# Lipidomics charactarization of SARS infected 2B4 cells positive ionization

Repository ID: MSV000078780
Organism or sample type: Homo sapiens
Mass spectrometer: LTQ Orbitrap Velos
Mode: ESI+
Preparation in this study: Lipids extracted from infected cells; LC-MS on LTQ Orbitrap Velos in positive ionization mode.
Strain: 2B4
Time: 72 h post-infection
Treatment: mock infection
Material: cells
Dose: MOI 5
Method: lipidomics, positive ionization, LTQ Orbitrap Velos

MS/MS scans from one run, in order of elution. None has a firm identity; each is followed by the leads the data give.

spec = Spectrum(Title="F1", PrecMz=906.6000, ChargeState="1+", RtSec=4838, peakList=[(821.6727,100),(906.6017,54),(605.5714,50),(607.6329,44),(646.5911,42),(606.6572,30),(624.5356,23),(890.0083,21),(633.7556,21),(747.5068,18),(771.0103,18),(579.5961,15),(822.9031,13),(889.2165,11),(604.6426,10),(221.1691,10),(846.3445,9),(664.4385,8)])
Tentative composition C47H89NO13P+.

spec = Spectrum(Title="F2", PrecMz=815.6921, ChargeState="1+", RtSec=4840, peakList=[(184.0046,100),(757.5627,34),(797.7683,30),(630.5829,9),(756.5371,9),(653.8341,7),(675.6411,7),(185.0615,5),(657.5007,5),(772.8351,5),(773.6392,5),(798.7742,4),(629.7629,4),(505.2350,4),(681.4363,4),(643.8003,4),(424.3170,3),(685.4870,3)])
Tentative composition C47H96N2O6P+. A better scan would help confirm this.

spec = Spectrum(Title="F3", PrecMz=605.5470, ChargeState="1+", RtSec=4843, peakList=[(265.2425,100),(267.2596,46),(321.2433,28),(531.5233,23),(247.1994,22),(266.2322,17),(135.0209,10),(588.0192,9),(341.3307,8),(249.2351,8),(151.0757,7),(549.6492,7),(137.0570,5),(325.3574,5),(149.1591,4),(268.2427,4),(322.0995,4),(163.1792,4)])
Tentative composition C39H73O4+. A better scan would help confirm this.

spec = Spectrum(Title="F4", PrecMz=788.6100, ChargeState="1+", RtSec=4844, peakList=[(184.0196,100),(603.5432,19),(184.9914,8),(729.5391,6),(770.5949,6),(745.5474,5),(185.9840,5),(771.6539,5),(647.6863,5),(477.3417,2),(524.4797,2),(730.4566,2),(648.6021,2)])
Tentative composition C44H87NO8P+.

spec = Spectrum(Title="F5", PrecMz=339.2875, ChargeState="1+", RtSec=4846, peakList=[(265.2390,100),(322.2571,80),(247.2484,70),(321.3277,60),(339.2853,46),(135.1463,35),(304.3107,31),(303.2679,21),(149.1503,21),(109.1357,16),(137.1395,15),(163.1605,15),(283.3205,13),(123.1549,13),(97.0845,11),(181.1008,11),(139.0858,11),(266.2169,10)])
Tentative composition C21H39O3+. A better scan would help confirm this. Much of the strong signal is not assigned to this ion.

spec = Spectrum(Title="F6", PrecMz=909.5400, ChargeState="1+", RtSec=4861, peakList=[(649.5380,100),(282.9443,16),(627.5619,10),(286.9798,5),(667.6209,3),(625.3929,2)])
Tentative composition C47H83NaO13P+. A better scan would help confirm this.
Peak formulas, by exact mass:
- 282.9443 = C4H5NaO11P+
- 627.5619 = C40H76NaO3+

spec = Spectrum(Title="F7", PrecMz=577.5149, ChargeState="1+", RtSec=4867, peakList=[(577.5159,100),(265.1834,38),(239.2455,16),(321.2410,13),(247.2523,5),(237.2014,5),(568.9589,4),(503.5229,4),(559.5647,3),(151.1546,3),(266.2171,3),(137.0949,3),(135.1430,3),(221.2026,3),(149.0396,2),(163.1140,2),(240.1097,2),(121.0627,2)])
Composition C37H69O4+; not identified further. A better scan would help confirm this.

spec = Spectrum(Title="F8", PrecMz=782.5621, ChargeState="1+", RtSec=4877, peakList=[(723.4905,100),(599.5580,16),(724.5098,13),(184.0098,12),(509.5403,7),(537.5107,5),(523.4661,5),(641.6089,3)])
Tentative composition C42H82NNaO8P+.
Peak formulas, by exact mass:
- 599.5580 = C37H75O5+ (C5H7NNaO3P lost)
- 723.4905 = C39H73NaO8P+ (C3H9N lost)

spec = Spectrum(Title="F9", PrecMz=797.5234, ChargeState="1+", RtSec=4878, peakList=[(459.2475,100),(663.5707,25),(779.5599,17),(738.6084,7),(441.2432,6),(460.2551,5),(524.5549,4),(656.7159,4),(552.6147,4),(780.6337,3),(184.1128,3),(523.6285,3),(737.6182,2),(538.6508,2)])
Tentative composition C42H79NaO10P+. Likely class: Glycerophospholipids.
Peak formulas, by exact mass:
- 459.2475 = C23H40O7P+

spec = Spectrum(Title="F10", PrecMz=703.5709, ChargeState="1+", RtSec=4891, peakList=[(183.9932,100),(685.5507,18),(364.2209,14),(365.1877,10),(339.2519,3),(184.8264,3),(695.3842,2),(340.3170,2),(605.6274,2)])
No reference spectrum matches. Tentative formulas, best first: C39H80N2O6P+ (70% of fragment height).

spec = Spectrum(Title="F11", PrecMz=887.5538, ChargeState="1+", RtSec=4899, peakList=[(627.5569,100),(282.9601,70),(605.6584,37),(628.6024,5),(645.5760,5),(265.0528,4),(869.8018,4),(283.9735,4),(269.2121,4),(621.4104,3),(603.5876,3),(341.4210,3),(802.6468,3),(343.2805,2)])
Tentative composition C47H84O13P+. A better scan would help confirm this.

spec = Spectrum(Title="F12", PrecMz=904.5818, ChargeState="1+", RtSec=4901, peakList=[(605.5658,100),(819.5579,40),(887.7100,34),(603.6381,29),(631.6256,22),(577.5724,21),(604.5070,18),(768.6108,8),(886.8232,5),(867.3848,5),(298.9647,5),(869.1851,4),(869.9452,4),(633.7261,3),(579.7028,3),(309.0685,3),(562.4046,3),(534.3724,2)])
Tentative composition C47H87NO13P+. A better scan would help confirm this.

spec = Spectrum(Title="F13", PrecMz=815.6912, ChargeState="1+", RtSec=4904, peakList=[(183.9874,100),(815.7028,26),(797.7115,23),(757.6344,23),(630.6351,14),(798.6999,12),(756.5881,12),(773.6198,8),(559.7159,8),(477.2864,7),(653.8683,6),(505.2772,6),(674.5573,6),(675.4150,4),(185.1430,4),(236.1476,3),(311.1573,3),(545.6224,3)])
Tentative composition C47H96N2O6P+. A better scan would help confirm this.

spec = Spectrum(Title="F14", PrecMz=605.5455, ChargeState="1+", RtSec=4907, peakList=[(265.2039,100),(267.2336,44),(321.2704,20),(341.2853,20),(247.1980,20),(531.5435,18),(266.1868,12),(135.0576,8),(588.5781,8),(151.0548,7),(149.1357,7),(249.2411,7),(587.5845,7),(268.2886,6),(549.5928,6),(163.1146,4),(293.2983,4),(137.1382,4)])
Tentative composition C39H73O4+.

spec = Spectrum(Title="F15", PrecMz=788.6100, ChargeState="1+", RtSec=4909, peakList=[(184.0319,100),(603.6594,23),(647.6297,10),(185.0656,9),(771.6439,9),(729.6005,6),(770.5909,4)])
Tentative composition C44H87NO8P+.

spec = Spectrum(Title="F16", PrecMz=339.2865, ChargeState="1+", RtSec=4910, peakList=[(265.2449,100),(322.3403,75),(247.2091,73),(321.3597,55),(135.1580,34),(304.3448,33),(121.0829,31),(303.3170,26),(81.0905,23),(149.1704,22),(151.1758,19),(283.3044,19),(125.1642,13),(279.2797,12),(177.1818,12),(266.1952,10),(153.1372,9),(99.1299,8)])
Tentative composition C21H39O3+. A better scan would help confirm this. Much of the strong signal is not assigned to this ion.

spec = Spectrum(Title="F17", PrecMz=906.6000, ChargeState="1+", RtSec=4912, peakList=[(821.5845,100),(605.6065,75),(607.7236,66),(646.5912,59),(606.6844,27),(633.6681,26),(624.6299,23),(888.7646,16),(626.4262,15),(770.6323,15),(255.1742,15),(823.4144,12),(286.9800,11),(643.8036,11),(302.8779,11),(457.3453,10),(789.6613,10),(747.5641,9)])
Tentative composition C47H89NO13P+.
Peak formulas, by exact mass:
- 626.4262 = C35H63O7P+•
- 646.5912 = C38H80NO6+
- 747.5641 = C45H80O6P+ (C2H9NO7 lost)
- 821.5845 = C44H86O11P+ (C3H3NO2 lost)

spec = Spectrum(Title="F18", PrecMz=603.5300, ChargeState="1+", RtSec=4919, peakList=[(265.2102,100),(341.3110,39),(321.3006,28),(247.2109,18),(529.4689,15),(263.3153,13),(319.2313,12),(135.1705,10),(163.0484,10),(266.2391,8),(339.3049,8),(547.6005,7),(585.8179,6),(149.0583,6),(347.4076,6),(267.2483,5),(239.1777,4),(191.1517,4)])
Composition C39H71O4+; not identified further. A better scan would help confirm this. Much of the strong signal is not assigned to this ion.

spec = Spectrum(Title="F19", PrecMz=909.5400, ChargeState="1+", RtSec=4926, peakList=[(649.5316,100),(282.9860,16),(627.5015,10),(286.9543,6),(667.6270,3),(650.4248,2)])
Tentatively the lipid PI 38:4 (C47H83O13P, [M+Na]+).
Peak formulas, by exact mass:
- 286.9543 = C7H5NaO9P+
- 649.5316 = C38H74NaO6+

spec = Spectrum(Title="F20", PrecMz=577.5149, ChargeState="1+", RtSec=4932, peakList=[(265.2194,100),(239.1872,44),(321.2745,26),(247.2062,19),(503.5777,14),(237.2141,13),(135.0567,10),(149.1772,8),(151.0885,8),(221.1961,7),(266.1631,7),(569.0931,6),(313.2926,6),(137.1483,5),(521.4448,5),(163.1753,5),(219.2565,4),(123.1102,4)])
Tentative composition C37H69O4+. A better scan would help confirm this.

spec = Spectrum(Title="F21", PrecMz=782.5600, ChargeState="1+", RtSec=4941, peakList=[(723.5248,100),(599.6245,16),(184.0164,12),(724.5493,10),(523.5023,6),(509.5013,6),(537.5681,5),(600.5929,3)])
Tentatively the lipid PC O-34:2;O (C42H82NO8P, [M+Na]+). A better scan would help confirm this.
Peak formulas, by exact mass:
- 523.5023 = C34H67O3+

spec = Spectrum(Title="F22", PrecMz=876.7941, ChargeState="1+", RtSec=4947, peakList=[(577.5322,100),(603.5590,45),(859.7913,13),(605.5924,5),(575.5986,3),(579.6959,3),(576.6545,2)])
Tentative composition C55H106NO6+. A better scan would help confirm this.

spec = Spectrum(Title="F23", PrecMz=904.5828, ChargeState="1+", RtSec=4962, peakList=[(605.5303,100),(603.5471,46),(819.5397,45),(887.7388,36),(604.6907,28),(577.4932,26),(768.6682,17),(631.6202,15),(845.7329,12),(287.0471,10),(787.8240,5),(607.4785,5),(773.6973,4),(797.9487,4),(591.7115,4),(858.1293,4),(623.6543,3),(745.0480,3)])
Tentative composition C47H87NO13P+.
Peak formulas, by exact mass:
- 577.4932 = C33H70O5P+
- 605.5303 = C35H73O7+
- 607.4785 = C37H68O4P+

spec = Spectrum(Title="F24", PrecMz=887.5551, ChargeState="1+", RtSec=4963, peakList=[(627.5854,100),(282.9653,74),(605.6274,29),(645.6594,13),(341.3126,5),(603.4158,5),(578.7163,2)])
Tentative composition C47H84O13P+. A better scan would help confirm this.

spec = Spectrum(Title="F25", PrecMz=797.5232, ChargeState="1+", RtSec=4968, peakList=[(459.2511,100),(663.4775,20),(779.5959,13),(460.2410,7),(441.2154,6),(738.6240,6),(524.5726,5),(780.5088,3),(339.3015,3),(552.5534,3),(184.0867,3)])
Tentative composition C42H79NaO10P+. A better scan would help confirm this.
